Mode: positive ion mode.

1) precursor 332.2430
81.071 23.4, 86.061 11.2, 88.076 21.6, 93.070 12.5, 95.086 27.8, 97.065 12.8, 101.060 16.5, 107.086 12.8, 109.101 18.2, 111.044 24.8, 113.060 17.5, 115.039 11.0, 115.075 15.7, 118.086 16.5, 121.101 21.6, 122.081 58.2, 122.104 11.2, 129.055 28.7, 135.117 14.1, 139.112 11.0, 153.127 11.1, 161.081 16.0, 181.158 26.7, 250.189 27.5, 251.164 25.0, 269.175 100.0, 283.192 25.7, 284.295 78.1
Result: Best ion formula, uncertain: C17H34NO5+. Confidence 0.54. RT 10.0 min.

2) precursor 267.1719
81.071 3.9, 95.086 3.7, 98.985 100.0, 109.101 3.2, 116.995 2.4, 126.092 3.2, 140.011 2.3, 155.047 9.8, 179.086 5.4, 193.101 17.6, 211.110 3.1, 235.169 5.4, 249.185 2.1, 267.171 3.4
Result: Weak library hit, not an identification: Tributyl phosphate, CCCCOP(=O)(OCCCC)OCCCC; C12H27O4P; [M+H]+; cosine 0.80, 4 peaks. Tentative formulas, best first: C12H28O4P+ 0.30. RT 10.1 min.

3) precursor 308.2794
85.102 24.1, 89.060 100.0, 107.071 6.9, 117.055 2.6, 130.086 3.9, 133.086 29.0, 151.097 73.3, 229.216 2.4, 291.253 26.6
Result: [M+NH4]+ of C16H34O4; a weak lead is 2-[2-(2-decoxyethoxy)ethoxy]ethanol, CCCCCCCCCCOCCOCCOCCO or something close to it. Confidence 0.56. RT 10.1 min.
Ranked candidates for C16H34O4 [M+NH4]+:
- 2-[2-(2-decoxyethoxy)ethoxy]ethanol, CCCCCCCCCCOCCOCCOCCO, p=56%
- 2-[2-[2-(8-methylnonoxy)ethoxy]ethoxy]ethanol, CC(C)CCCCCCCOCCOCCOCCO, p=11%
- something else, p=33%

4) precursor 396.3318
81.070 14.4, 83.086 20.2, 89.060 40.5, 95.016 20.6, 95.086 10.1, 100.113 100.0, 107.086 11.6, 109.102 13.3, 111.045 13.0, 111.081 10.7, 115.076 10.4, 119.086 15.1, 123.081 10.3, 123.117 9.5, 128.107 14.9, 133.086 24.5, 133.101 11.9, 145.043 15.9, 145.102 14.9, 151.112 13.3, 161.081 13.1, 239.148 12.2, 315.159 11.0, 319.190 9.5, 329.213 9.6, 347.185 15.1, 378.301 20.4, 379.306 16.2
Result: Best ion formula, uncertain: C20H46NO6+. Class: Organooxygen compounds. This scan alone may not settle the call. Confidence 0.90. RT 10.1 min.

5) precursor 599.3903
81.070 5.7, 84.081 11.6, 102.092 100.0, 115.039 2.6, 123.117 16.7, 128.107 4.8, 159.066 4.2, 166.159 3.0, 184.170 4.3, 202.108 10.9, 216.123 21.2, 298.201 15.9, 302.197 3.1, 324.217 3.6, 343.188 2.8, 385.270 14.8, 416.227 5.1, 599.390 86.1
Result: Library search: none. Tentative formulas, best first: C31H55N2O9+ 0.46. Low-mass fragments fit 123.117 C9H15+, 102.092 C5H12NO+, 84.081 C5H10N+. RT 10.2 min.

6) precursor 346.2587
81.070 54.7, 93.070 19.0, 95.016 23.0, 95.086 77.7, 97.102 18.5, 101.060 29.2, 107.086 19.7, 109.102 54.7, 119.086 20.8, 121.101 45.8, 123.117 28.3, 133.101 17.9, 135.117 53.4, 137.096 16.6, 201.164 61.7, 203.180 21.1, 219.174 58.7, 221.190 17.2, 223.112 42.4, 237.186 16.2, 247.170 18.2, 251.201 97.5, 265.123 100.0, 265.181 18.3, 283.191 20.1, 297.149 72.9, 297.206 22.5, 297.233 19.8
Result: Likely formula C18H32O5 ([M+NH4]+, ion C18H36NO5+). Confidence 0.93. RT 10.2 min.

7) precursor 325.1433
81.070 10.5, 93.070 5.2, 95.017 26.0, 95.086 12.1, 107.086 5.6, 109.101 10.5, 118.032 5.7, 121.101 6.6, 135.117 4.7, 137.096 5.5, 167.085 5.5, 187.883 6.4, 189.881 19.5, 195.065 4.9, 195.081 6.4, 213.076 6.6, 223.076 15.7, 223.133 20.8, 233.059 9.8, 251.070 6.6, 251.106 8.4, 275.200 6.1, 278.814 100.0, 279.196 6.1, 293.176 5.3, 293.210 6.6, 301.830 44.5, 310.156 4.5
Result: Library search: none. Formula: undetermined. Low-mass fragments fit 109.101 C8H13+, 95.086 C7H11+, 81.070 C6H9+. RT 10.2 min.

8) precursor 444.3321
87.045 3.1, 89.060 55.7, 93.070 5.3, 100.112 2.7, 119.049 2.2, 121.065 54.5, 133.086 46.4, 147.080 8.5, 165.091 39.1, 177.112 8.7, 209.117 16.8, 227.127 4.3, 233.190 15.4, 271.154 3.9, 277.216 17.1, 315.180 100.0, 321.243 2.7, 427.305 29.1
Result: Likely CC(C)(C)CC(C)(C)c1ccc(OCCOCCOCCOCCOCCO)cc1 (C24H42O6, [M+NH4]+). Confidence 0.77. RT 10.2 min.
Ranked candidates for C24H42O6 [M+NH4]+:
- CC(C)(C)CC(C)(C)c1ccc(OCCOCCOCCOCCOCCO)cc1, p=77%
- something else, p=23%

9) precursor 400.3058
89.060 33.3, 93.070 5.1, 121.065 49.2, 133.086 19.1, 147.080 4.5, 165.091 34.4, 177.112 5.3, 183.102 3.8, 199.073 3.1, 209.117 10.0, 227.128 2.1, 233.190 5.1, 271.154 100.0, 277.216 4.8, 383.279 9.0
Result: Likely Triton X-45(n=4), CC(C)(C)CC(C)(C)c1ccc(OCCOCCOCCOCCO)cc1 (C22H38O5, [M+NH4]+). Confidence 0.79. RT 10.2 min.
Ranked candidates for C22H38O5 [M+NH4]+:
- Triton X-45(n=4), CC(C)(C)CC(C)(C)c1ccc(OCCOCCOCCOCCO)cc1, p=79%
- something else, p=21%

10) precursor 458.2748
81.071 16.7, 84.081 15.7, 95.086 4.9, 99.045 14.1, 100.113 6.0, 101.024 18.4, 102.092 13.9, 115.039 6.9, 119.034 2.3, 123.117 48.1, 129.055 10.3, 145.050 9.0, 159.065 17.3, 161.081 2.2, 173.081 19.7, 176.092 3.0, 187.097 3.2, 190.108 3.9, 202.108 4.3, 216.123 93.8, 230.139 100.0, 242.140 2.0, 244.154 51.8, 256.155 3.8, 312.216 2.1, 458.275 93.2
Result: Tentatively CCCOC(=O)CCC(=O)OC1CC(C)(C)N(CCOC(=O)CCC(=O)OC)C(C)(C)C1 (C23H39NO8, [M+H]+). Confidence 0.60. RT 10.3 min.
Ranked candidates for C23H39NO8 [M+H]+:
- CCCOC(=O)CCC(=O)OC1CC(C)(C)N(CCOC(=O)CCC(=O)OC)C(C)(C)C1, p=60%
- something else, p=40%

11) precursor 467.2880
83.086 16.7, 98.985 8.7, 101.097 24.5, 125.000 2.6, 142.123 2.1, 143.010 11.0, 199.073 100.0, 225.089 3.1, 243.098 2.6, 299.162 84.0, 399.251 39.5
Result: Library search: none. Formula: undetermined. Low-mass fragments fit 101.097 C6H13O+, 83.086 C6H11+. RT 10.3 min.

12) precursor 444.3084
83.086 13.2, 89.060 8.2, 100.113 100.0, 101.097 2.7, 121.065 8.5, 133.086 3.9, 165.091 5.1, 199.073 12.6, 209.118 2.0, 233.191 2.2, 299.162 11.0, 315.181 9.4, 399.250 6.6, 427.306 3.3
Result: Best ion formula, uncertain: C20H47NO7P+. This scan alone may not settle the call. Confidence 0.82. RT 10.3 min.

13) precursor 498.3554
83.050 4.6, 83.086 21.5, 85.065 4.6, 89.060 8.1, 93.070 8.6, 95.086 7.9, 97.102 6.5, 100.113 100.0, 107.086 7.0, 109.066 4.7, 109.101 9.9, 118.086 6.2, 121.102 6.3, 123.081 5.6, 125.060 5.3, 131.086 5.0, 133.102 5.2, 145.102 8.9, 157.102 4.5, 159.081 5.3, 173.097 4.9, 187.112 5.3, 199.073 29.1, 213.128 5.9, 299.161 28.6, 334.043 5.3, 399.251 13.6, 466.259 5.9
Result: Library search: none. Tentative formulas, best first: C24H53NO7P+ 0.24. Low-mass fragments fit 109.101 C8H13+, 100.113 C6H14N+, 83.086 C6H11+. RT 10.3 min.

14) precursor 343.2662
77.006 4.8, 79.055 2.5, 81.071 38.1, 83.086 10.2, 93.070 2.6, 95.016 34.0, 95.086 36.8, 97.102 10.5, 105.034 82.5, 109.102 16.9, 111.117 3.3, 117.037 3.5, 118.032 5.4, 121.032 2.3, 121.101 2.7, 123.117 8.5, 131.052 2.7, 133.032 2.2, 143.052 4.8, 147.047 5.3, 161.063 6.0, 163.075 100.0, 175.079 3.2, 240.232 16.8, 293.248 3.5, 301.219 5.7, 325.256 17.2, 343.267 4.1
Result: Best ion formula, uncertain: C20H39O2S+. This scan alone may not settle the call. RT 10.3 min.

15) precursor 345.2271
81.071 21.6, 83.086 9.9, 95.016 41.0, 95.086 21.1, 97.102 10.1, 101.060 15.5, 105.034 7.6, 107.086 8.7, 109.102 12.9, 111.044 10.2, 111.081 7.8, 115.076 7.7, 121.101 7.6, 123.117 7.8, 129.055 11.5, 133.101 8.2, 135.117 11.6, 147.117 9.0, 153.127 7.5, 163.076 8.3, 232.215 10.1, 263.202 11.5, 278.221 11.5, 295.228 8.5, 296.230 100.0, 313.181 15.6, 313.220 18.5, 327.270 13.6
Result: Composition C18H33O6+; not identified further. Another ion of the same compound would help confirm this. Some main peaks are unassigned, so the spectrum may be mixed. RT 10.3 min.

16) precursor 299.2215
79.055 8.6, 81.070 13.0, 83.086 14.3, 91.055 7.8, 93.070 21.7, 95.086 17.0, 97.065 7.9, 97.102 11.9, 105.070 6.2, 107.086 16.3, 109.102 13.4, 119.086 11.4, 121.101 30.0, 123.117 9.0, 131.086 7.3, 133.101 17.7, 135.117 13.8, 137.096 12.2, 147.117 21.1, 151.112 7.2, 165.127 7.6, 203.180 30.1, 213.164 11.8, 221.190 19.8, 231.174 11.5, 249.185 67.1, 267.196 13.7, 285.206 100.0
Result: Tentatively the lipid FA 16:2;O2 methyl ester (C17H30O4, [M+H]+). Confidence 0.54. RT 10.4 min.

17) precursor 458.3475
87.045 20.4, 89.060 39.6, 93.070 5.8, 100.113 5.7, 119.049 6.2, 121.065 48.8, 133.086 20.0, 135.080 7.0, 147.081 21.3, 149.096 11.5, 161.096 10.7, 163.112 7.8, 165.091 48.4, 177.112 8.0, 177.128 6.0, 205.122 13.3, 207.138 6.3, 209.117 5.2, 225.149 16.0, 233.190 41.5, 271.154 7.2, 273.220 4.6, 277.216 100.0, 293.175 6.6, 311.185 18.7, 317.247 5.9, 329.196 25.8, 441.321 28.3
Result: Likely formula C25H44O6 ([M+NH4]+, ion C25H48NO6+). Confidence 0.96. RT 10.4 min.

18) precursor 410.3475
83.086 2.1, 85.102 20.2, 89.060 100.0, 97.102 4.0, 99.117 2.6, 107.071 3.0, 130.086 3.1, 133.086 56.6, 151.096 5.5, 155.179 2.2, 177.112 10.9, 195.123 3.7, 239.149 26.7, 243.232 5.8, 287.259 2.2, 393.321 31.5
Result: [M+NH4]+ of C21H44O6; a weak lead is 2-[2-[2-[2-(2-undecoxyethoxy)ethoxy]ethoxy]ethoxy]ethanol, CCCCCCCCCCCOCCOCCOCCOCCOCCO or something close to it. Class: Organooxygen compounds. Confidence 0.66. RT 10.4 min.
Ranked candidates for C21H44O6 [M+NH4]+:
- 2-[2-[2-[2-(2-undecoxyethoxy)ethoxy]ethoxy]ethoxy]ethanol, CCCCCCCCCCCOCCOCCOCCOCCOCCO, p=66%
- CC(C)CCCCCCCCOCCOCCOCCOCCOCCO, p=5%
- something else, p=29%

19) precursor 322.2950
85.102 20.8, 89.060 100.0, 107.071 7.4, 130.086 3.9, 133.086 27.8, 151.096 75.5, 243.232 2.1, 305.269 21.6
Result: [M+NH4]+ of C17H36O4; a weak lead is 2-[2-(2-undecoxyethoxy)ethoxy]ethanol, CCCCCCCCCCCOCCOCCOCCO or something close to it. Confidence 0.69. RT 10.4 min.
Ranked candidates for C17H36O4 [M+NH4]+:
- 2-[2-(2-undecoxyethoxy)ethoxy]ethanol, CCCCCCCCCCCOCCOCCOCCO, p=69%
- 2-[2-[2-(9-methyldecoxy)ethoxy]ethoxy]ethanol, CC(C)CCCCCCCCOCCOCCOCCO, p=7%
- something else, p=24%

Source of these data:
Instrument: Q Exactive
Preparation in this study: Solid-phase extraction (PPL) of seawater DOM; 2D-LC with first-dimension fractionation, then reversed-phase LC-MS/MS on Q Exactive, acidic and basic conditions.
Run type: pooled QC
Method: basic mobile phase
Data set: 2D-DOM I
Tags: DOM, Metabolomics, Non-targted Metabolomics
